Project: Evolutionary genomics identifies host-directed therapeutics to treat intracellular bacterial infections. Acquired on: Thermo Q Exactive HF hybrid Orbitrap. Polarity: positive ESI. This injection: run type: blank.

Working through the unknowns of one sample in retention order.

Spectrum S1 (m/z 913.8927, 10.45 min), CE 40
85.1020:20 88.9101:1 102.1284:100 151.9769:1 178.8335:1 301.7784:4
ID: Fragments with one fitting formula: 102.1284 C6H16N+, 85.1020 C6H13+.

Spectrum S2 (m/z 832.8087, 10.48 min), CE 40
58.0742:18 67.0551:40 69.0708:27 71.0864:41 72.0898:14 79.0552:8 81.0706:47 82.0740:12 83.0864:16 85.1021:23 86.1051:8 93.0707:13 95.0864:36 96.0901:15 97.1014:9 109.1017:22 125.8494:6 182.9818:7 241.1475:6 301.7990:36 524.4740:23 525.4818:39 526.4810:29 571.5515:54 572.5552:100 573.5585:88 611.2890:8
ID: Fragments with one fitting formula: 109.1017 C8H13+, 97.1014 C7H13+, 95.0864 C7H11+, 93.0707 C7H9+, 85.1021 C6H13+, 83.0864 C6H11+, 81.0706 C6H9+, 79.0552 C6H7+, 71.0864 C5H11+, 69.0708 C5H9+, 67.0551 C5H7+.

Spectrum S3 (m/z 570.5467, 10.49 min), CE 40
55.0553:18[C4H7+] 57.0708:41[C4H9+] 67.0551:29[C5H7+] 68.0614:4 69.0709:21[C5H9+] 71.0865:21[C5H11+] 73.0960:3 74.1022:3 79.0553:7[C6H7+] 81.0708:24[C6H9+] 83.0865:13[C6H11+] 85.1023:12[C6H13+] 89.0607:13 93.0709:9[C7H9+] 95.0863:31[C7H11+] 97.1018:7[C7H13+] 107.0864:6[C8H11+] 109.1019:10[C8H13+] 121.1022:7[C9H13+] 123.1174:4[C9H15+] 133.0868:9 135.1178:8[C10H15+] 177.1128:4 225.2221:8[C15H29O+] 272.2975:6[C17H38NO+] 301.7923:11 371.2298:9 570.5500:100[C35H72NO4+ (precursor)]
ID: Ion formula probably C35H72NO4+. This spectrum alone may not be enough to confirm it.

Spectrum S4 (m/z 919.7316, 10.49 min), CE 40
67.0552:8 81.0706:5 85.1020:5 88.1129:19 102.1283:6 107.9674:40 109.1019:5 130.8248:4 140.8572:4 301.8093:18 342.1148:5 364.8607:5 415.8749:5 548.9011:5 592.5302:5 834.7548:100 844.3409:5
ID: Fragments with one fitting formula: 102.1283 C6H16N+, 88.1129 C5H14N+, 81.0706 C6H9+, 67.0552 C5H7+.

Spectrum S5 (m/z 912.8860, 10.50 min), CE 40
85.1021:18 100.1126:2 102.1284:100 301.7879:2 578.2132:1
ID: Fragments with one fitting formula: 102.1284 C6H16N+, 85.1021 C6H13+.

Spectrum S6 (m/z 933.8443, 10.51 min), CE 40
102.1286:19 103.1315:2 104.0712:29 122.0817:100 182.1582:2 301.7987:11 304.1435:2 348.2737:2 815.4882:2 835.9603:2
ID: Fragments with one fitting formula: 122.0817 C4H12NO3+, 104.0712 C4H10NO2+, 102.1286 C6H16N+.

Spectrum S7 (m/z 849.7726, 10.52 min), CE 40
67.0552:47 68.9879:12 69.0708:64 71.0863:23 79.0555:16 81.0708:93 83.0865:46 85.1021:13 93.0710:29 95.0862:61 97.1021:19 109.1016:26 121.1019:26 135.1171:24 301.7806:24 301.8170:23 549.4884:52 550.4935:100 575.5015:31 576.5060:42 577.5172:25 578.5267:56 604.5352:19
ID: Ion formula C53H102NO6+; adduct and structure open. Likely class: Glycerolipids. The selected precursor is its M+1 isotope peak.

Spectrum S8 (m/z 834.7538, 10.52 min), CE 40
67.0551:12[C5H7+] 69.0709:11[C5H9+] 71.0865:15[C5H11+] 72.0898:1 73.0959:1 74.1020:1 79.0551:4[C6H7+] 81.0708:15[C6H9+] 83.0865:7[C6H11+] 85.1020:8[C6H13+] 93.0708:4[C7H9+] 95.0863:17[C7H11+] 97.1021:2[C7H13+] 107.0862:1[C8H11+] 109.1015:5[C8H13+] 121.1022:2[C9H13+] 123.1172:2[C9H15+] 135.1178:3[C10H15+] 149.1333:1[C11H17+] 166.8791:1 301.7937:5 389.4461:1 477.3276:1 523.4779:1 545.4539:6 570.5471:6 592.5311:18 834.7560:100[C52H100NO6+ (precursor)]
ID: Ion formula probably C52H100NO6+. Likely class: Glycerolipids.

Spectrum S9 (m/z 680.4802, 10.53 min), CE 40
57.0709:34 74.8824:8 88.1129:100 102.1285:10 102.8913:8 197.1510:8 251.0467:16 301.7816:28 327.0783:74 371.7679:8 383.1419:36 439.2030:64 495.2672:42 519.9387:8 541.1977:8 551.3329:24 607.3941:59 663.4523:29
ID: Ion formula C42H67NO4P+; adduct and structure open. This ion alone may not settle the call.

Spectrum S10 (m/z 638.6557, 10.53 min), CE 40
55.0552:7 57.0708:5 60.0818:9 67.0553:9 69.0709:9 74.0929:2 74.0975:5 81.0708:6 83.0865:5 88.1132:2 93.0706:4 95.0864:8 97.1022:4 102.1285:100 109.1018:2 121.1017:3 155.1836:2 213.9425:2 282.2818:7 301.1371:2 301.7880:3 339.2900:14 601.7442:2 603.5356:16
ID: Fragments with one fitting formula: 102.1285 C6H16N+, 95.0864 C7H11+, 81.0708 C6H9+, 74.0975 C4H12N+, 69.0709 C5H9+. Formula candidates: C40H84N3O2+, score 0.30. The spectrum may be mixed.

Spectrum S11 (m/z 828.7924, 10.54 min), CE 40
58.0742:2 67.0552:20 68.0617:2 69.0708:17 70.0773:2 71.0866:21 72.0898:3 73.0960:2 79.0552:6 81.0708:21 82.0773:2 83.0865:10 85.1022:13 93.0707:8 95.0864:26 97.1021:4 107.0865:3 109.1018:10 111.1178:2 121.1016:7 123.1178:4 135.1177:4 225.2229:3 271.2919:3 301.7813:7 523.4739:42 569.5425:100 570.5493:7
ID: Fragments with one fitting formula: 121.1016 C9H13+, 109.1018 C8H13+, 95.0864 C7H11+, 93.0707 C7H9+, 85.1022 C6H13+, 83.0865 C6H11+, 81.0708 C6H9+, 79.0552 C6H7+, 69.0708 C5H9+, 67.0552 C5H7+.

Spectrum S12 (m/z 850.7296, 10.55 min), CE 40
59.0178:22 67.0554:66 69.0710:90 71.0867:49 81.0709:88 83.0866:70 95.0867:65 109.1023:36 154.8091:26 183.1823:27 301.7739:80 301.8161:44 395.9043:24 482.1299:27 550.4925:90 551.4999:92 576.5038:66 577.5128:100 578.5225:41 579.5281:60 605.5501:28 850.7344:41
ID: Fragments with one fitting formula: 109.1023 C8H13+, 95.0867 C7H11+, 83.0866 C6H11+, 81.0709 C6H9+.

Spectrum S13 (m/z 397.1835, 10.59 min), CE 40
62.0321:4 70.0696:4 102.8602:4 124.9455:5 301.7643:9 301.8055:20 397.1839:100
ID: Ion formula C18H30NaO8+; adduct and structure open. This ion alone may not settle the call.

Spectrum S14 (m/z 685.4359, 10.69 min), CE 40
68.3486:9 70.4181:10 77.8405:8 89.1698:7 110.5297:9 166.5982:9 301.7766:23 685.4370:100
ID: Ion formula C42H63NaO4P+; adduct and structure open. This ion alone may not settle the call.

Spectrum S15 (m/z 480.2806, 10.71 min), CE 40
61.0579:3 69.0345:14[C4H5O+] 88.1130:4 104.9399:3 113.0602:100[C6H9O2+] 127.8662:3 243.9468:3 245.8089:3 301.7898:5 470.9208:3
ID: Tentatively C=C(C)C(=O)OCCOCCOCCOCCOCCOCCOCCOC(=O)C(=C)C (C22H38O10, [M+NH4]+). Likely class: Carboxylic acids and derivatives.
Chance of each structure for C22H38O10 [M+NH4]+: C=C(C)C(=O)OCCOCCOCCOCCOCCOCCOCCOC(=O)C(=C)C (55%); something else (45%)

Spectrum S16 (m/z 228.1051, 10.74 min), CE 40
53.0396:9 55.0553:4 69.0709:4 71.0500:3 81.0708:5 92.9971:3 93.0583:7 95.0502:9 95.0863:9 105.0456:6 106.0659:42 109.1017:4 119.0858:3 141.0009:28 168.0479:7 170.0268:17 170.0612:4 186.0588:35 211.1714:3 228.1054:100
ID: Likely metal adduct ion.

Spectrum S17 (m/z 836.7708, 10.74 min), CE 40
67.0551:49[C5H7+] 69.0709:37[C5H9+] 71.0866:56[C5H11+] 81.0708:66[C6H9+] 83.0864:38[C6H11+] 85.1023:32[C6H13+] 95.0866:77[C7H11+] 158.9411:27 171.1346:22 301.7939:44 448.9062:29 537.4896:78[C34H65O4+] 549.4875:52 563.5033:100 777.8361:27
ID: Ion formula C52H102NO6+; adduct and structure open. Likely class: Glycerolipids.

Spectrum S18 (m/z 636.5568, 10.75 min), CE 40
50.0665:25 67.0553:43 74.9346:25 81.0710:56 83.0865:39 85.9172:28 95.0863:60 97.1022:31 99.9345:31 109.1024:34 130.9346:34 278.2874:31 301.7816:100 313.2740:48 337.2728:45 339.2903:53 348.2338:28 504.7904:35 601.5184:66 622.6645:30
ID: Ion formula C39H74NO5+; adduct and structure open.

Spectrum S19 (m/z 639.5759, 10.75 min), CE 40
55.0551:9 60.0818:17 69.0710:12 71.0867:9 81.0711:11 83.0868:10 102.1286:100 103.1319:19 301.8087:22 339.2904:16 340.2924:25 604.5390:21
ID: Ion formula C39H76NO5+; adduct and structure open. Likely class: Glycerolipids. The selected precursor is its M+1 isotope peak.
